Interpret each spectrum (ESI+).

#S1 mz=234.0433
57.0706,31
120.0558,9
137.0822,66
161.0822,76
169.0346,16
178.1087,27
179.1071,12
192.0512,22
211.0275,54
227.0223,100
Small ions: 120.0558 C6H6N3+. Formula: undetermined. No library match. tR 16.0 min.

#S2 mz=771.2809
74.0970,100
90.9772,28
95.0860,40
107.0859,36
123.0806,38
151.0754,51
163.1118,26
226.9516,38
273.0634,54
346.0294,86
Small ions: 163.1118 C11H15O+, 123.0806 C8H11O+, 107.0859 C8H11+, 95.0860 C7H11+. Formula: undetermined. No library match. tR 11.6 min.

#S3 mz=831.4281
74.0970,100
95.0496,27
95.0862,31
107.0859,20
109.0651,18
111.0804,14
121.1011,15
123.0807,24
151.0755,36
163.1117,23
Small ions: 163.1117 C11H15O+, 123.0807 C8H11O+, 121.1011 C9H13+, 111.0804 C7H11O+, 109.0651 C7H9O+, 107.0859 C8H11+, 95.0496 C6H7O+. Formula: undetermined. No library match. tR 11.2 min.

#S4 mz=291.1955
69.0339,5 [C4H5O+]
81.0705,7 [C6H9+]
85.0653,5 [C5H9O+]
91.0547,5 [C7H7+]
93.0705,20 [C7H9+]
95.0862,9 [C7H11+]
105.0706,6 [C8H9+]
109.1016,9 [C8H13+]
141.0700,100 [C11H9+]
291.1927,10 [precursor]
Ion formula C18H27O3+; adduct and structure open. This scan alone may not settle the call. tR 10.5 min.

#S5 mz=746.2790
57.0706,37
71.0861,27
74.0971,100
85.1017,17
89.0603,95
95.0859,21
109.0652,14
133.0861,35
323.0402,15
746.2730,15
Small ions: 133.0861 C6H13O3+, 109.0652 C7H9O+, 95.0859 C7H11+, 85.1017 C6H13+. Formula: undetermined. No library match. tR 11.3 min.

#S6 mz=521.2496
74.0972,9 [C4H12N+]
136.0394,41 [C7H6NO2+]
164.0344,27 [C8H6NO3+]
191.0806,7
216.8707,7
225.0432,8
237.0870,100 [C11H13N2O4+]
238.0907,6
265.0820,27 [C12H13N2O5+]
299.0608,11
[M+H]+ of C26H36N2O9; best candidate, uncertain: Antimycin A3, CCCCC1C(=O)OC(C)C(NC(=O)c2cccc(NC=O)c2O)C(=O)OC(C)C1OC(=O)CC(C)C. tR 10.4 min.
Possible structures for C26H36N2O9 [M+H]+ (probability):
  Antimycin A3, CCCCC1C(=O)OC(C)C(NC(=O)c2cccc(NC=O)c2O)C(=O)OC(C)C1OC(=O)CC(C)C 0.68
  Antimycin A3a 2'R-epimer, CCCCC1C(=O)OC(C)C(NC(=O)c2cccc(NC=O)c2O)C(=O)OC(C)C1OC(=O)C(C)CC 0.07
  not listed 0.25

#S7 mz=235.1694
57.0706,43 [C4H9+]
137.0824,15
153.1539,6
161.0823,16
162.0849,7
179.1066,32 [C11H15O2+]
228.0244,6
235.1692,100 [precursor]
Tentatively 3,5-Ditert-butyl-4-hydroxybenzaldehyde, CC(C)(C)c1cc(C=O)cc(C(C)(C)C)c1O or a related isomer (C15H22O2, [M+H]+). tR 14.3 min.
Possible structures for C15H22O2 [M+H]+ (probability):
  3,5-Ditert-butyl-4-hydroxybenzaldehyde, CC(C)(C)c1cc(C=O)cc(C(C)(C)C)c1O 0.49
  3,5-Di-tert-butylsalicylaldehyde, CC(C)(C)c1cc(C=O)c(O)c(C(C)(C)C)c1 0.05
  not listed 0.46

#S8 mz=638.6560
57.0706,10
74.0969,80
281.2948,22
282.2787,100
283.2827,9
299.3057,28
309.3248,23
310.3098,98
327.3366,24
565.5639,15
Small ions: 74.0969 C4H12N+. Formula: undetermined. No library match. tR 11.2 min.

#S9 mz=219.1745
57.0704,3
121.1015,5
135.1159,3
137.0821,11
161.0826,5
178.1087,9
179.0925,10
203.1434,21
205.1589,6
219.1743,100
Ion formula C15H23O+; adduct and structure open. tR 14.0 min.

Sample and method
MS platform: Q Exactive HF
Study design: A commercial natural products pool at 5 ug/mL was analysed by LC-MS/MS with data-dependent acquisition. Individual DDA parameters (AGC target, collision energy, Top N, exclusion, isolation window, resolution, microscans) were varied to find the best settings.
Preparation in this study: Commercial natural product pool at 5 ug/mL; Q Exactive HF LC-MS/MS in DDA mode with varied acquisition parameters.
This injection: material: commercial natural products pool; dose: 5 ug/mL; method: DDA, isolation window setting 2
Project: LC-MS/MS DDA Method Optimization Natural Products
